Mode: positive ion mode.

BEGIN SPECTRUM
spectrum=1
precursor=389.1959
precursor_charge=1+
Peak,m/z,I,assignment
1,119.0860,40,C9H11+
2,159.0807,41,C11H11O+
3,171.1168,38,C13H15+
4,187.1121,38,C13H15O+
5,199.1120,39,C14H15O+
6,213.0914,54,C14H13O2+
7,213.1277,39,C15H17O+
8,215.1071,41,C14H15O2+
9,227.1067,61,C15H15O2+
10,229.1229,41,C15H17O2+
11,237.1274,45,C17H17O+
12,241.1228,53,C16H17O2+
13,251.1065,47,
14,255.1016,43,C16H15O3+
15,255.1378,70,C17H19O2+
16,269.1174,85,C17H17O3+
17,269.1533,63,
18,279.1388,52,C19H19O2+
19,283.1332,92,C18H19O3+
20,283.1694,59,C19H23O2+
21,297.1119,69,
22,297.1483,77,C19H21O3+ (C3H8O3 lost)
23,301.1418,42,
24,311.1275,59,
25,311.1631,63,
26,315.1217,67,
27,315.1559,46,
28,329.1366,110,
29,329.1728,90,
30,343.1524,63,
31,343.1907,40,C21H27O4+ (CH2O2 lost)
32,357.1318,77,
33,357.1707,78,C21H25O5+ (CH4O lost)
34,371.1458,51,
35,371.1838,81,
36,389.1949,1000,C22H29O6+ (precursor)
END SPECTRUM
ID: Ion C22H29O6+, likely [M+H]+ of C22H28O6; structure open. Estimated probability 0.76. Elutes at 10.4 min.

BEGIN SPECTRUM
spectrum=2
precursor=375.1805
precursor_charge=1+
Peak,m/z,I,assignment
1,145.1012,34,C11H13+
2,171.1169,32,C13H15+
3,173.0965,37,C12H13O+
4,185.0963,34,C13H13O+
5,199.1119,36,C14H15O+
6,211.1120,42,C15H15O+
7,213.0909,40,C14H13O2+
8,223.1112,41,
9,225.1272,35,C16H17O+
10,227.1067,48,C15H15O2+
11,237.1276,34,C17H17O+
12,241.1226,81,C16H17O2+
13,255.1014,60,C16H15O3+
14,255.1380,68,C17H19O2+
15,269.1179,57,C17H17O3+
16,269.1535,65,C18H21O2+
17,283.0967,47,
18,283.1336,67,C18H19O3+ (C3H8O3 lost)
19,283.1695,34,C19H23O2+ (C2H4O4 lost)
20,287.1270,41,
21,287.1637,31,
22,297.1124,55,C18H17O4+ (C3H10O2 lost)
23,297.1487,78,C19H21O3+ (C2H6O3 lost)
24,301.1423,57,
25,303.3425,33,
26,315.1212,62,
27,315.1585,109,
28,325.1440,54,C20H21O4+ (CH6O2 lost)
29,329.1376,31,
30,329.1729,43,
31,343.1154,59,
32,343.1534,89,
33,357.1327,36,
34,357.1678,86,
35,357.2059,34,
36,375.1790,1000,C21H27O6+ (precursor)
END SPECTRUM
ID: Composition C21H27O6+; not identified further. Estimated probability 0.95. Elutes at 10.4 min.

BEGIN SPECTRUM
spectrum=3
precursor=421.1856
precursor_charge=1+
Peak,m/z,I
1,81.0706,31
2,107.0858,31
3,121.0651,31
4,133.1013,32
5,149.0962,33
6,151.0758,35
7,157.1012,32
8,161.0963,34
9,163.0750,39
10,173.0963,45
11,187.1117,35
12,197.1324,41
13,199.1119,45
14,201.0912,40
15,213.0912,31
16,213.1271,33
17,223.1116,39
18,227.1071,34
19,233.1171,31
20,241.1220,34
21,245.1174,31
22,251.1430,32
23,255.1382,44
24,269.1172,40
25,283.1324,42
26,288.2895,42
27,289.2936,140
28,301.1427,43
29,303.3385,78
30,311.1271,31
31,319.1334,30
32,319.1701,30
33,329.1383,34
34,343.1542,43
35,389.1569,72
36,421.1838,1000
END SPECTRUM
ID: Neutral losses: C6H12O6 to 241.1220. By mass alone: 157.1012 C12H13+, 151.0758 C9H11O2+, 149.0962 C10H13O+, 133.1013 C10H13+, 121.0651 C8H9O+, 107.0858 C8H11+. Elutes at 10.3 min.

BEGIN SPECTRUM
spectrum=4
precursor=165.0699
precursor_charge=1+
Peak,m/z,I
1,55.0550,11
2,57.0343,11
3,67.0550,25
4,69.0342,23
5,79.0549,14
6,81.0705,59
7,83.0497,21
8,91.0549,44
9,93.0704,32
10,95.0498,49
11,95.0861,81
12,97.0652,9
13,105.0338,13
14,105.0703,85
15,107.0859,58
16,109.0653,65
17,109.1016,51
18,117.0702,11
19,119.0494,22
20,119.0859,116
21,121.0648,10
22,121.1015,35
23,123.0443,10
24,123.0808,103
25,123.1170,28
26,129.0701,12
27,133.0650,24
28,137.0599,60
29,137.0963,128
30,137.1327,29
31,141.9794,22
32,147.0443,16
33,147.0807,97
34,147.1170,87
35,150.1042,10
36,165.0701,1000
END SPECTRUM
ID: By mass alone: 91.0549 C7H7+. Elutes at 10.3 min.

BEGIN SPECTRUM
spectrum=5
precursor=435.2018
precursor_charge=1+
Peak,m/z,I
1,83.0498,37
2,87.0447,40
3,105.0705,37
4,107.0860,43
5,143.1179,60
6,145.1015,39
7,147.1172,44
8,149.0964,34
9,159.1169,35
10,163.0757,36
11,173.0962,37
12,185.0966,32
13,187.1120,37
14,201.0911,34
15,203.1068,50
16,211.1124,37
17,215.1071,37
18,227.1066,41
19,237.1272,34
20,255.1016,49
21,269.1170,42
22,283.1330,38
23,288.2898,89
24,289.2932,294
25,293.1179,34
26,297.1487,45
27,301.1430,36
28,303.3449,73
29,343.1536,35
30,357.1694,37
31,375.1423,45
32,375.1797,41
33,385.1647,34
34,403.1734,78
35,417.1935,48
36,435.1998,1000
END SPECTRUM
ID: Neutral losses: H2O to 417.1935. By mass alone: 173.0962 C12H13O+, 159.1169 C12H15+, 149.0964 C10H13O+, 147.1172 C11H15+, 145.1015 C11H13+, 143.1179 C7H15N2O+, 107.0860 C8H11+, 105.0705 C8H9+, 87.0447 C4H7O2+, 83.0498 C5H7O+. Elutes at 10.4 min.

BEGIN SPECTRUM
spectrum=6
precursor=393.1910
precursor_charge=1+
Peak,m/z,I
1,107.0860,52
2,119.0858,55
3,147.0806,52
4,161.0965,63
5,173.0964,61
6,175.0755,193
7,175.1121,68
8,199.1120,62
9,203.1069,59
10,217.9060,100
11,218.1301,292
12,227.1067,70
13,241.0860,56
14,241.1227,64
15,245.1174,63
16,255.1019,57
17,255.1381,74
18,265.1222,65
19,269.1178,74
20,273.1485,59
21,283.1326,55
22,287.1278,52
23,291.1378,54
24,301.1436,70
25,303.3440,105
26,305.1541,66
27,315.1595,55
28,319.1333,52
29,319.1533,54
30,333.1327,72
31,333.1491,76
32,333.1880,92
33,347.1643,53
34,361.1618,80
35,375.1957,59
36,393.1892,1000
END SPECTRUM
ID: By mass alone: 119.0858 C9H11+, 107.0860 C8H11+. Elutes at 10.3 min.

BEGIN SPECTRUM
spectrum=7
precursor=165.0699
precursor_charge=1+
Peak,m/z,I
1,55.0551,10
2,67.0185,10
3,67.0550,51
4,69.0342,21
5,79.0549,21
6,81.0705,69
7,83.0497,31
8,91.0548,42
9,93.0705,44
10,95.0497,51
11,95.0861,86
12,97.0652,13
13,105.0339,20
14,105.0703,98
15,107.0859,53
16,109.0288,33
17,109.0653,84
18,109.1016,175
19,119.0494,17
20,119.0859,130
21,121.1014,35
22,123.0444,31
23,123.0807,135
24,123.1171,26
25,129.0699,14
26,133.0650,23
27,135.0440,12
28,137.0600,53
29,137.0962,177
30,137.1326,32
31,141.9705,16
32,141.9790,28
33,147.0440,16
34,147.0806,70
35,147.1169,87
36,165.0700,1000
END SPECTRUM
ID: By mass alone: 91.0548 C7H7+. Elutes at 10.2 min.

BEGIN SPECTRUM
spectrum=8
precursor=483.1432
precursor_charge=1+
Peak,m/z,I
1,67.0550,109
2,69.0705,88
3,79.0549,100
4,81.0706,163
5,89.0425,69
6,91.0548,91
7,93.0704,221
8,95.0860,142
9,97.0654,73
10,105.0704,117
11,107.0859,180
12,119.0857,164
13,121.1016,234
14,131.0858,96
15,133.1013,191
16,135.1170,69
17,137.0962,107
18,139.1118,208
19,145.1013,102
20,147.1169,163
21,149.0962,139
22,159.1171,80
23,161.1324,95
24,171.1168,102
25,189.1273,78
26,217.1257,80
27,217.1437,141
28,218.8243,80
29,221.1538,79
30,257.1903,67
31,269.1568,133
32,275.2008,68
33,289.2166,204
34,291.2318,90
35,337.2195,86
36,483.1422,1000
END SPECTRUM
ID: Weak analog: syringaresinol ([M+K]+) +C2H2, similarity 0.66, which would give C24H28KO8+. Formula candidates: C29H23O7+ (score 0.53, explains 76%). Under C29H23O7+: fragment formulas: 171.1168 C13H15+, 149.0962 C10H13O+, 145.1013 C11H13+, 137.0962 C9H13O+, 133.1013 C10H13+, 131.0858 C10H11+, 121.1016 C9H13+, 119.0857 C9H11+, 107.0859 C8H11+, 105.0704 C8H9+, 97.0654 C6H9O+, 95.0860 C7H11+, 93.0704 C7H9+, 91.0548 C7H7+, 81.0706 C6H9+, 79.0549 C6H7+, 69.0705 C5H9+, 67.0550 C5H7+. Elutes at 10.4 min.

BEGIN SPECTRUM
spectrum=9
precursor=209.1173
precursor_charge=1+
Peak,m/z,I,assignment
1,81.0706,35,C6H9+
2,93.0704,36,C7H9+
3,95.0861,39,C7H11+
4,97.0654,36,C6H9O+
5,107.0859,58,C8H11+
6,121.0651,47,C8H9O+ (C4H8O2 lost)
7,121.1015,83,C9H13+ (C3H4O3 lost)
8,125.0600,109,C7H9O2+ (C5H8O lost)
9,131.0858,43,C10H11+ (C2H6O3 lost)
10,135.0806,78,C9H11O+ (C3H6O2 lost)
11,135.1169,81,C10H15+ (C2H2O3 lost)
12,139.0753,35,C8H11O2+ (C4H6O lost)
13,143.0705,35,C7H11O3+ (C5H6 lost)
14,145.1013,138,C11H13+ (CH2O2 + H2O lost)
15,149.0599,117,C9H9O2+ (C3H8O lost)
16,149.0963,190,C10H13O+ (C2H4O2 lost)
17,153.0700,41,
18,153.0912,48,C9H13O2+ (C3H4O lost)
19,163.1118,259,C11H15O+ (CH2O2 lost)
20,165.0700,63,
21,166.0779,143,
22,167.0708,43,C9H11O3+ (C3H6 lost)
23,167.0856,111,
24,167.1069,52,C10H15O2+ (C2H2O lost)
25,173.0963,46,C12H13O+ (2 H2O lost)
26,177.0546,53,
27,177.0912,66,C11H13O2+ (CH4O lost)
28,179.0857,90,
29,180.0936,46,
30,181.0651,33,
31,181.1013,306,
32,191.1067,268,C12H15O2+ (H2O lost)
33,191.1432,37,
34,194.0728,55,
35,194.1093,192,
36,209.1176,1000,C12H17O3+ (precursor)
END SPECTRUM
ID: Composition C12H17O3+; not identified further. Estimated probability 1.00. Elutes at 10.4 min.

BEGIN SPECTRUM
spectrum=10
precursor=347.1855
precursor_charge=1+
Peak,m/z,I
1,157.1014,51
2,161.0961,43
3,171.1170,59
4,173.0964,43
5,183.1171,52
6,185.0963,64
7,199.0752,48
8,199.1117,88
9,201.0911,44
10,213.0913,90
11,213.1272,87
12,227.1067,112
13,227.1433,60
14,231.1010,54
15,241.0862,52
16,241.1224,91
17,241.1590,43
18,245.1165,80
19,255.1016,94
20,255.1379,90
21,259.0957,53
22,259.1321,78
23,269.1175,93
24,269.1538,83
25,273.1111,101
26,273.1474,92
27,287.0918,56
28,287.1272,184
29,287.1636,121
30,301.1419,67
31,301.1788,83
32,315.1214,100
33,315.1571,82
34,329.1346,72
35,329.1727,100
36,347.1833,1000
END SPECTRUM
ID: By mass alone: 171.1170 C13H15+, 161.0961 C11H13O+, 157.1014 C12H13+. Elutes at 10.3 min.

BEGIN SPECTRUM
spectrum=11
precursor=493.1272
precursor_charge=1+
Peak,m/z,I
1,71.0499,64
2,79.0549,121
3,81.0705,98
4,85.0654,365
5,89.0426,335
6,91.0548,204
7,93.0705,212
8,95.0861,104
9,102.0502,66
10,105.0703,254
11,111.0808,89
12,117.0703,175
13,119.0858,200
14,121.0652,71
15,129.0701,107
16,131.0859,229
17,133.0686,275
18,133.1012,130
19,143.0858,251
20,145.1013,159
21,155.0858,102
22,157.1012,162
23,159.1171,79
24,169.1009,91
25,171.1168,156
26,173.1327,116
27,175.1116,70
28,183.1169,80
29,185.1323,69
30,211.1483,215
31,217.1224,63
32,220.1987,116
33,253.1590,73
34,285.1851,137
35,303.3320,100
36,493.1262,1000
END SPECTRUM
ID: Formula candidates: C22H25N2O9S+ (score 0.49, explains 96%). By mass alone: 173.1327 C13H17+, 171.1168 C13H15+, 159.1171 C12H15+, 157.1012 C12H13+, 155.0858 C12H11+, 145.1013 C11H13+, 143.0858 C11H11+, 133.1012 C10H13+, 131.0859 C10H11+, 129.0701 C10H9+, 121.0652 C8H9O+, 119.0858 C9H11+, 117.0703 C9H9+, 111.0808 C7H11O+, 105.0703 C8H9+, 95.0861 C7H11+, 93.0705 C7H9+, 91.0548 C7H7+, 85.0654 C5H9O+, 81.0705 C6H9+, 79.0549 C6H7+. Elutes at 10.4 min.

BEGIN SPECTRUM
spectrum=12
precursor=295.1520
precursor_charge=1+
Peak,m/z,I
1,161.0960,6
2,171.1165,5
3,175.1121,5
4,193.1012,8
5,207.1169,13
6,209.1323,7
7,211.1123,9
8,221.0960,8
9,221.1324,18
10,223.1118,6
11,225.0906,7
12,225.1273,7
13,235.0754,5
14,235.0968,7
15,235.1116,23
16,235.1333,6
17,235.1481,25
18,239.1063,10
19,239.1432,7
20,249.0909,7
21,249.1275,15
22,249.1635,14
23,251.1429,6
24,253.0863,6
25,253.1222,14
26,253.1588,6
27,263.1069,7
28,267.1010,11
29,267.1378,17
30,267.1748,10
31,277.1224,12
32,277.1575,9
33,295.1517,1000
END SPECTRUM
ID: Probably not a sample metabolite as such: calcium adduct ion, CaC14H27N2S+. Estimated probability 0.55. Elutes at 10.4 min.

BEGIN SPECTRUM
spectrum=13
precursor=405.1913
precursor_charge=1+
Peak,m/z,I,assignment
1,133.1015,40,C10H13+
2,147.0807,41,C10H11O+
3,149.0964,38,C10H13O+
4,157.1016,39,C12H13+
5,161.0963,35,C11H13O+
6,171.1170,44,C13H15+
7,173.0965,46,C12H13O+
8,177.0913,41,C11H13O2+
9,185.0964,36,C13H13O+
10,220.0554,43,
11,225.1278,55,C16H17O+
12,229.1229,44,C15H17O2+
13,239.1071,50,C16H15O2+
14,241.1226,35,C16H17O2+
15,245.1181,36,C15H17O3+
16,253.1227,47,C17H17O2+
17,257.1171,48,C16H17O3+
18,267.1022,42,
19,267.1387,35,C18H19O2+
20,271.1331,56,C17H19O3+
21,281.1176,39,
22,285.1123,53,C17H17O4+
23,285.1488,50,C18H21O3+
24,295.1337,52,C19H19O3+
25,299.1279,45,C18H19O4+
26,303.3371,61,
27,313.1075,51,
28,313.1439,38,C19H21O4+ (C3H8O3 lost)
29,327.1232,42,C19H19O5+ (C3H10O2 lost)
30,327.1595,45,C20H23O4+ (C2H6O3 lost)
31,331.1537,40,
32,345.1670,63,
33,355.1541,36,C21H23O5+ (CH6O2 lost)
34,373.1648,77,C21H25O6+ (CH4O lost)
35,387.1817,53,C22H27O6+ (H2O lost)
36,405.1896,1000,C22H29O7+ (precursor)
END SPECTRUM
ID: Ion C22H29O7+, likely [M+H]+ of C22H28O7; structure open. A better scan would help confirm this. Estimated probability 0.77. Elutes at 10.4 min.
Structure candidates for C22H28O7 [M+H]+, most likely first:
- COC(=O)C1CC(OC)C(=O)C2C1(C)CCC1C(=O)OC(c3ccoc3)CC12C (0.27)
- COC(=O)C1CC(OC(C)=O)C(=O)C2C3CC(c4ccoc4)OCC3CCC12C (0.04)
- something else (0.69)

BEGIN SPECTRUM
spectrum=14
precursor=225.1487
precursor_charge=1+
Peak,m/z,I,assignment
1,57.0343,33,C3H5O+
2,81.0706,17,C6H9+
3,95.0497,36,C6H7O+
4,95.0861,22,C7H11+
5,105.0703,19,C8H9+
6,107.0860,19,C8H11+
7,109.0653,24,C7H9O+
8,109.1016,17,C8H13+
9,111.0445,34,C6H7O2+
10,119.0859,18,C9H11+
11,125.0963,36,C8H13O+
12,133.1013,20,C10H13+ (C3H8O3 lost)
13,141.0703,18,C11H9+ (C2H12O3 lost)
14,151.1118,56,C10H15O+ (C3H6O2 lost)
15,155.0855,40,C12H11+ (CH10O3 lost)
16,161.1328,42,C12H17+ (CH2O2 + H2O lost)
17,165.0550,16,
18,165.0913,24,C10H13O2+ (C3H8O lost)
19,169.0652,18,
20,169.1013,93,
21,179.0851,24,
22,179.1433,32,C12H19O+ (CH2O2 lost)
23,181.1012,25,
24,182.1090,31,
25,183.0806,37,
26,183.1170,103,
27,189.1277,25,C13H17O+ (2 H2O lost)
28,195.0806,17,
29,197.0962,109,
30,197.1325,100,
31,197.1537,98,C12H21O2+ (CO lost)
32,207.1170,54,
33,207.1381,64,C13H19O2+ (H2O lost)
34,210.1041,78,
35,210.1404,25,
36,225.1488,1000,C13H21O3+ (precursor)
END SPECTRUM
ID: Ion C13H21O3+, likely [M+H]+ of C13H20O3; structure open. Estimated probability 0.76. Elutes at 10.3 min.

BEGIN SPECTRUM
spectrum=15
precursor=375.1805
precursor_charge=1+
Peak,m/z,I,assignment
1,161.0962,36,C11H13O+
2,195.1170,35,C15H15+
3,199.1118,45,C14H15O+
4,209.1327,40,C16H17+
5,213.0907,39,C14H13O2+
6,213.1275,49,C15H17O+
7,215.1068,35,C14H15O2+
8,223.1118,52,C16H15O+
9,227.1063,74,C15H15O2+
10,227.1429,40,C16H19O+
11,237.1273,51,C17H17O+
12,241.0858,43,C15H13O3+
13,241.1224,75,C16H17O2+
14,245.1181,39,C15H17O3+
15,251.1427,35,
16,255.1019,57,C16H15O3+
17,255.1383,86,C17H19O2+
18,269.1174,75,C17H17O3+
19,269.1534,44,C18H21O2+
20,283.0965,47,
21,283.1330,72,C18H19O3+ (C3H8O3 lost)
22,287.1263,49,
23,287.1639,39,C18H23O3+ (C3H4O3 lost)
24,297.1112,49,
25,297.1486,70,C19H21O3+ (C2H6O3 lost)
26,301.1058,44,
27,301.1418,68,
28,315.1201,89,
29,315.1571,110,
30,325.1435,39,C20H21O4+ (CH6O2 lost)
31,329.1358,43,
32,329.1725,60,
33,343.1154,66,
34,343.1526,112,
35,357.1676,73,
36,375.1790,1000,C21H27O6+ (precursor)
END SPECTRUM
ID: Ion formula probably C21H27O6+. This ion alone may not settle the call. Estimated probability 0.83. Elutes at 10.3 min.

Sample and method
Listed for the study as a whole: Synechococcus, environmental samples
Mass spectrometer: Orbitrap QExactive HF
Preparation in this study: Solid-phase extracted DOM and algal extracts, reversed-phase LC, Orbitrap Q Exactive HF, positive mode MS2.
Material: mixture of algal extract and marine DOM
Project: DOM Interlab-LCMS 2021 - lab15
Keywords: DOM, Interlab Study
